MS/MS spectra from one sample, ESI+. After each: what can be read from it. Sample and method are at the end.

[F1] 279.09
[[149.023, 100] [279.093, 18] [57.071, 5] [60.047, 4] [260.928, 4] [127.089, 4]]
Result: Unassigned. It comes off at 0.0 min.

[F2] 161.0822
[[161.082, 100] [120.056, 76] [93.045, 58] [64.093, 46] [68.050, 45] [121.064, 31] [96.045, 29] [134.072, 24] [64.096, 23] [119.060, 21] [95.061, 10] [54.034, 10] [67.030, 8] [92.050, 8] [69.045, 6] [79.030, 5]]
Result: Fragments with one fitting formula: 134.072 C7H8N3+, 120.056 C6H6N3+, 119.060 C7H7N2+, 96.045 C5H6NO+, 93.045 C5H5N2+, 92.050 C6H6N+, 79.030 C4H3N2+, 69.045 C3H5N2+, 68.050 C4H6N+, 67.030 C3H3N2+, 54.034 C3H4N+. It comes off at 0.1 min.

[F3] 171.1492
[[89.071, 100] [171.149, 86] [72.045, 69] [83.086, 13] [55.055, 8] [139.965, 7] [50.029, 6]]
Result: Fragments with one fitting formula: 89.071 C3H9N2O+, 83.086 C6H11+, 72.045 C3H6NO+, 55.055 C4H7+. It comes off at 0.1 min.

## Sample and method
Organism: Euphorbiaceae
Acquired on: Q-Exactive Plus
Preparation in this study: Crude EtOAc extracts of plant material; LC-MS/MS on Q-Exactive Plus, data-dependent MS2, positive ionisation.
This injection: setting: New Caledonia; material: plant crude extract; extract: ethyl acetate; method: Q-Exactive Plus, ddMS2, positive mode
Study: New Caledonian Euphorbiaceae part2
